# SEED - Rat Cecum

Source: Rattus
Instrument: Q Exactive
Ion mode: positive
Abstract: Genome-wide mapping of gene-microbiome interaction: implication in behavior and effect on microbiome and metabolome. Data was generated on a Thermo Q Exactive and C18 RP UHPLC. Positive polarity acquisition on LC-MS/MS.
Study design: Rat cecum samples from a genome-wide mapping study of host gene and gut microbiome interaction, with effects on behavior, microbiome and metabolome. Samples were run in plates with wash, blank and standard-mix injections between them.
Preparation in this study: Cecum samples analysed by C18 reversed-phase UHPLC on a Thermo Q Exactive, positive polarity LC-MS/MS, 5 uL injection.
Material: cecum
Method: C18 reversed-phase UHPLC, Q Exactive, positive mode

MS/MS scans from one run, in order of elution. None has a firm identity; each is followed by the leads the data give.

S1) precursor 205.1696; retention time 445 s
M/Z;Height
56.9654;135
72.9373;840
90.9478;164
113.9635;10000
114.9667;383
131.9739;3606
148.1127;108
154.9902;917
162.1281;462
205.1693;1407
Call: Tentative composition C13H21N2+. This spectrum alone may not be enough to confirm it. Some main peaks are unassigned, so the spectrum may be mixed.

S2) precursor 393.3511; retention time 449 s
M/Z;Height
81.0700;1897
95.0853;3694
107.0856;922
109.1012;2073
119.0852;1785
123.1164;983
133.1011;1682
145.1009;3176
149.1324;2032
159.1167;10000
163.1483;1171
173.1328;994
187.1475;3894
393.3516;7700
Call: Tentative composition C29H45+. Confidence 0.81.
Peak formulas, by exact mass: 393.3516 = precursor; 187.1475 = C14H19+; 173.1328 = C13H17+; 163.1483 = C12H19+; 159.1167 = C12H15+; 149.1324 = C11H17+; 145.1009 = C11H13+; 133.1011 = C10H13+; 123.1164 = C9H15+; 119.0852 = C9H11+; 109.1012 = C8H13+; 107.0856 = C8H11+; 95.0853 = C7H11+; 81.0700 = C6H9+
Candidates for C29H44 [M+H]+, with the chance of each: Cc1ccc2c(c1C)CCC1C2(C)CCC2C3(C)CCCC(C)(C)C3CCC12C 0.12; other 0.88

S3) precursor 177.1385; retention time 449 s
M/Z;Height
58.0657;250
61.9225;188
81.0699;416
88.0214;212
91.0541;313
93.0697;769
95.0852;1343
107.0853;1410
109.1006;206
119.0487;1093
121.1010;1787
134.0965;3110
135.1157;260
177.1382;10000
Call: Likely formula C11H16N2 ([M+H]+, ion C11H17N2+). Confidence 0.90.
Peak formulas, by exact mass: 177.1382 = precursor; 134.0965 = C9H12N+ loss of C2H5N; 121.1010 = C9H13+ loss of C2H4N2; 109.1006 = C8H13+ loss of C3H4N2; 107.0853 = C8H11+ loss of C3H6N2; 95.0852 = C7H11+ loss of C4H6N2; 93.0697 = C7H9+ loss of C4H8N2; 91.0541 = C7H7+ loss of C4H10N2; 81.0699 = C6H9+ loss of C5H8N2; 58.0657 = C3H8N+
Candidates for C11H16N2 [M+H]+, with the chance of each: 1-(3-Methylphenyl)piperazine, Cc1cccc(N2CCNCC2)c1 0.10; 1-(4-methylphenyl)piperazine, Cc1ccc(N2CCNCC2)cc1 0.06; Ortho-Methylphenylpiperazine, Cc1ccccc1N1CCNCC1 0.04; other 0.80

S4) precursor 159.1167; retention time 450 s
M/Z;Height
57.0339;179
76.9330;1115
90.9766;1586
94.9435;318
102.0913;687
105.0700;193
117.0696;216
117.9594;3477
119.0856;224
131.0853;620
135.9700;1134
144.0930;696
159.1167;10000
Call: The ion is C12H15+. Possibly formed in the source.

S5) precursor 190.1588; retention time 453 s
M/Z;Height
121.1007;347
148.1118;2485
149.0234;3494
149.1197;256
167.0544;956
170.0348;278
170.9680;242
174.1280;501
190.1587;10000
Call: The ion is C13H20N+.

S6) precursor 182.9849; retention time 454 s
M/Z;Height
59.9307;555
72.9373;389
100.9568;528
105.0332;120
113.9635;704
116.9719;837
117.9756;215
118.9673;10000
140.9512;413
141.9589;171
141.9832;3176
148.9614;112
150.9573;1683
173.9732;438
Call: Likely inorganic or metal-containing ion. Confidence 0.80.

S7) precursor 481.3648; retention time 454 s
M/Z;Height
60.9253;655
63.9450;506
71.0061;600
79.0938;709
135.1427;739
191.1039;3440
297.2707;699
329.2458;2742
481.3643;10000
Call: Tentative composition C30H50NaO3+. This scan alone may not settle the call. Confidence 0.69.
Peak formulas, by exact mass: 481.3643 = precursor; 329.2458 = C20H34NaO2+; 191.1039 = C10H16NaO2+

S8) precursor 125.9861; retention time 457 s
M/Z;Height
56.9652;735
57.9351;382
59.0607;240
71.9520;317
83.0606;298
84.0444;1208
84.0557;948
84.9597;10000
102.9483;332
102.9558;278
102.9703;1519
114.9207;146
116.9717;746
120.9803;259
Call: Reads as calcium adduct ion (CaC3H4NO2+). Confidence 0.65.

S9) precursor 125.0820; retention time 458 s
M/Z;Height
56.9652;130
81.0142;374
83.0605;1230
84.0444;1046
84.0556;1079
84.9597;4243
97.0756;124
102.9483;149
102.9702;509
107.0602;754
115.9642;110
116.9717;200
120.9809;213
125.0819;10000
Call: Fragments with one fitting formula: 84.0556 C3H6N3+, 84.0444 C4H6NO+, 83.0605 C4H7N2+. Formula: undetermined. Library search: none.

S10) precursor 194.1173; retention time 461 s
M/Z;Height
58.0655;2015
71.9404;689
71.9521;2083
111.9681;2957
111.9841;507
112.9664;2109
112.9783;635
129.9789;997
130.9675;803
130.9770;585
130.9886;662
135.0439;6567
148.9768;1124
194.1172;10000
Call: Likely formula C11H16NO2 ([M]+, ion C11H16NO2+).

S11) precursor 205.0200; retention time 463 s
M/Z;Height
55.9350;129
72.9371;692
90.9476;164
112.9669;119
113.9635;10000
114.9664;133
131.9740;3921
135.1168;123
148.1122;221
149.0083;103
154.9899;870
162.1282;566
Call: Likely inorganic or metal-containing ion. Confidence 0.80.

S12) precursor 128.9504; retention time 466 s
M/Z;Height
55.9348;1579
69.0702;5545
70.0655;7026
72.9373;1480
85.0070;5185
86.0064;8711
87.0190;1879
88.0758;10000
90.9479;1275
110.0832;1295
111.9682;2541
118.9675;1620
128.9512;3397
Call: Reads as iron adduct ion (FeC2H3NO2+). This scan alone may not settle the call. Confidence 0.95.

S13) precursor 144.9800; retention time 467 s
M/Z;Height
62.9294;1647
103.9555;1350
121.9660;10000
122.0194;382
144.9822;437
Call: Likely inorganic or metal-containing ion. This scan alone may not settle the call. Confidence 0.78.

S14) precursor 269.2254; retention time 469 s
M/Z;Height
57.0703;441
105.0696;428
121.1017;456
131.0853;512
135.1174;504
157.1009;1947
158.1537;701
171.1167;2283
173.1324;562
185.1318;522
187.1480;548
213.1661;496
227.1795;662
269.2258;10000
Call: Tentative composition C20H29+. Confidence 0.55.
Peak formulas, by exact mass: 269.2258 = precursor; 227.1795 = C17H23+ loss of C3H6; 187.1480 = C14H19+ loss of C6H10; 185.1318 = C14H17+ loss of C6H12; 173.1324 = C13H17+ loss of C7H12; 171.1167 = C13H15+ loss of C7H14; 157.1009 = C12H13+; 135.1174 = C10H15+; 131.0853 = C10H11+; 121.1017 = C9H13+; 105.0696 = C8H9+; 57.0703 = C4H9+
Candidates for C20H28 [M+H]+, with the chance of each: CC1=CCC2(C)C(CCC2C(C)C)c2cc(C)ccc21 0.08; C=C(C)c1ccc2c(c1)CCC1C(C)(C)CCCC21C 0.03; other 0.89

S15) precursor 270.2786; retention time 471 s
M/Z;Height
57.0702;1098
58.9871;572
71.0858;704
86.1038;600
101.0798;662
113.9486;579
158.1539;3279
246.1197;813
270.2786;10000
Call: Likely formula C17H35NO ([M+H]+, ion C17H36NO+). This scan alone may not settle the call. Confidence 0.81.
Peak formulas, by exact mass: 270.2786 = precursor; 158.1539 = C9H20NO+; 71.0858 = C5H11+; 57.0702 = C4H9+
Candidates for C17H35NO [M+H]+, with the chance of each: N-octylnonanamide, CCCCCCCCNC(=O)CCCCCCCC 0.30; 7-methyl-N-octyloctanamide, CCCCCCCCNC(=O)CCCCCC(C)C 0.13; N,N-dioctylformamide, CCCCCCCCN(C=O)CCCCCCCC 0.03; other 0.54

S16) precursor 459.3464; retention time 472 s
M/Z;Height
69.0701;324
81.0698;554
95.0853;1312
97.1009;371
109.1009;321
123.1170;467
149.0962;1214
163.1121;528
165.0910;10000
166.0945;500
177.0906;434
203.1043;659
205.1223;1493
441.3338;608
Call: Likely formula C29H46O4 ([M+H]+, ion C29H47O4+). Confidence 0.84.
Peak formulas, by exact mass: 205.1223 = C13H17O2+; 177.0906 = C11H13O2+; 165.0910 = C10H13O2+; 163.1121 = C11H15O+; 149.0962 = C10H13O+; 123.1170 = C9H15+; 95.0853 = C7H11+; 81.0698 = C6H9+
Candidates for C29H46O4 [M+H]+, with the chance of each: CC(=CCCC(C)CCCC(C)CCCC1(C)CCc2c(C)c(O)c(C)c(C)c2O1)C(=O)O (in silico) 0.09; Cc1c(C)c2c(c(C=O)c1O)CCC(C)(C(=O)CCC(C)CCCC(C)CCCC(C)C)O2 0.07; Cc1c(C)c2c(c(C)c1OCCCCC(=O)O)CCC(C)(C=CCC(C)CCCC(C)C)O2 0.04; other 0.80

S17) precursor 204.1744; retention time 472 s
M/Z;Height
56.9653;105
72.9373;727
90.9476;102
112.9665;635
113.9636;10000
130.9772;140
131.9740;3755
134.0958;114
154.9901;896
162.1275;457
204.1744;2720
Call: The ion is C14H22N+. This ion alone may not settle the call. Some main peaks are unassigned, so the spectrum may be mixed.

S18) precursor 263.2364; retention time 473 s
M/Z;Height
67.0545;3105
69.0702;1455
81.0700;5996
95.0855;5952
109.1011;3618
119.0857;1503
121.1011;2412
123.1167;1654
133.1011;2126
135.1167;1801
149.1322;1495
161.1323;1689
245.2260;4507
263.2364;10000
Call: The ion is C18H31O+. Likely class: Fatty Acyls. Confidence 1.00.
Peak formulas, by exact mass: 263.2364 = precursor; 245.2260 = C18H29+ loss of H2O; 161.1323 = C12H17+; 149.1322 = C11H17+; 135.1167 = C10H15+; 133.1011 = C10H13+; 123.1167 = C9H15+; 121.1011 = C9H13+; 119.0857 = C9H11+; 109.1011 = C8H13+; 95.0855 = C7H11+; 81.0700 = C6H9+; 69.0702 = C5H9+; 67.0545 = C5H7+

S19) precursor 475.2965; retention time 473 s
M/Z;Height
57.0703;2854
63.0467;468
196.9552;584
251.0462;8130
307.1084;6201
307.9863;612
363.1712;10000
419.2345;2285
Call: [M+H]+ of C28H43O4P; best candidate, uncertain: bis(2,4-ditert-butylphenyl) hydrogen phosphate, CC(C)(C)c1ccc(OP(=O)(O)Oc2ccc(C(C)(C)C)cc2C(C)(C)C)c(C(C)(C)C)c1. Confidence 0.58.
Peak formulas, by exact mass: 419.2345 = C24H36O4P+ loss of C4H8; 363.1712 = C20H28O4P+; 307.1084 = C16H20O4P+; 251.0462 = C12H12O4P+; 57.0703 = C4H9+
Candidates for C28H43O4P [M+H]+, with the chance of each: bis(2,4-ditert-butylphenyl) hydrogen phosphate, CC(C)(C)c1ccc(OP(=O)(O)Oc2ccc(C(C)(C)C)cc2C(C)(C)C)c(C(C)(C)C)c1 0.58; other 0.42

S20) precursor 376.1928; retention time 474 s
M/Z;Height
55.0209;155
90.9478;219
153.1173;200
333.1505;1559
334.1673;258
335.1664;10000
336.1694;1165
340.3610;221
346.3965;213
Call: Formula candidates: C21H30NO3S+ 0.34. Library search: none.

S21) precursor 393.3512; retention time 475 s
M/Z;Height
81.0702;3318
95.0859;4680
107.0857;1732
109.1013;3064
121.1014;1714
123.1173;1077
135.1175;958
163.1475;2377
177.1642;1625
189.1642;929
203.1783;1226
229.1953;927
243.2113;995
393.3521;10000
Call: Tentative composition C29H45+. Confidence 0.88.
Peak formulas, by exact mass: 393.3521 = precursor; 243.2113 = C18H27+; 229.1953 = C17H25+; 203.1783 = C15H23+; 189.1642 = C14H21+; 177.1642 = C13H21+; 163.1475 = C12H19+; 135.1175 = C10H15+; 123.1173 = C9H15+; 121.1014 = C9H13+; 109.1013 = C8H13+; 107.0857 = C8H11+; 95.0859 = C7H11+; 81.0702 = C6H9+

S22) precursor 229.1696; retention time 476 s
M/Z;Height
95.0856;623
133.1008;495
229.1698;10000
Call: Likely formula C15H20N2 ([M+H]+, ion C15H21N2+). This scan alone may not settle the call. Confidence 0.82.
Peak formulas, by exact mass: 229.1698 = precursor; 133.1008 = C10H13+ loss of C5H8N2; 95.0856 = C7H11+

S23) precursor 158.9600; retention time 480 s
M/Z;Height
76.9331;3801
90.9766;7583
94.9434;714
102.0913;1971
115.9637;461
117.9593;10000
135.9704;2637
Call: Likely inorganic or metal-containing ion. Confidence 0.80.

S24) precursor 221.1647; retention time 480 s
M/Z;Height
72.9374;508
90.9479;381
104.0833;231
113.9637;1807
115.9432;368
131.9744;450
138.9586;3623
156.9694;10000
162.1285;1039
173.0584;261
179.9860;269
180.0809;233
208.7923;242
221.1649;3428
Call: Likely inorganic or metal-containing ion. Confidence 0.80.

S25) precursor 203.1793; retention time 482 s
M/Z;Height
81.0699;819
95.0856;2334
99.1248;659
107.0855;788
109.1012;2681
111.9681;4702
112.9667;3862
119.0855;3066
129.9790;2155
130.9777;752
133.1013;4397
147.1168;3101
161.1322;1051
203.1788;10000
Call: The ion is C15H23+. Confidence 1.00.
Peak formulas, by exact mass: 203.1788 = precursor; 161.1322 = C12H17+ loss of C3H6; 147.1168 = C11H15+ loss of C4H8; 133.1013 = C10H13+ loss of C5H10; 119.0855 = C9H11+ loss of C6H12; 109.1012 = C8H13+ loss of C7H10; 107.0855 = C8H11+ loss of C7H12; 95.0856 = C7H11+; 81.0699 = C6H9+

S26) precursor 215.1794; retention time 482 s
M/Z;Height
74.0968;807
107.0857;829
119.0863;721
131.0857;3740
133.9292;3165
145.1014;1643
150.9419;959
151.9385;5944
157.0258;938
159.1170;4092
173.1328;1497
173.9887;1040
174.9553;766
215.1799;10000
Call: The ion is C16H23+. This scan alone may not settle the call.

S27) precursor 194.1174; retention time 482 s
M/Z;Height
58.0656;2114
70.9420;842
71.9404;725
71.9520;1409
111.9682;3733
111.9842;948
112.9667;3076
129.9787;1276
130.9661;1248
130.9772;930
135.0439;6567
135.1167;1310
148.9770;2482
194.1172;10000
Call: Likely formula C11H16NO2 ([M]+, ion C11H16NO2+).

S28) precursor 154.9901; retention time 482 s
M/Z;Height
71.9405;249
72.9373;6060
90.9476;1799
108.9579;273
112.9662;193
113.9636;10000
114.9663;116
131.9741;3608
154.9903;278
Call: Likely inorganic or metal-containing ion. Confidence 0.80.

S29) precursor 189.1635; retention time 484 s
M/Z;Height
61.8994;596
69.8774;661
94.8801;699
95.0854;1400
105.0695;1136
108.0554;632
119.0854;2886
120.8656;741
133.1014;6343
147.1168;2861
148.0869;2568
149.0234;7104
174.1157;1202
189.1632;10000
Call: The ion is C14H21+. This scan alone may not settle the call. Confidence 0.98.
Peak formulas, by exact mass: 189.1632 = precursor; 147.1168 = C11H15+ loss of C3H6; 133.1014 = C10H13+ loss of C4H8; 119.0854 = C9H11+ loss of C5H10; 105.0695 = C8H9+ loss of C6H12; 95.0854 = C7H11+ loss of C7H10
Candidates for C14H22O [M+H-H2O]+, with the chance of each: C=C(C)C1CCC2(C)CCC(O)C=C2C1 0.09; CC1(O)CCC2C=CCC3C(C21)C3(C)C (in silico) 0.03; CC1=CC2(C=CC(C)O2)C(C(C)C)CC1 0.03; other 0.85
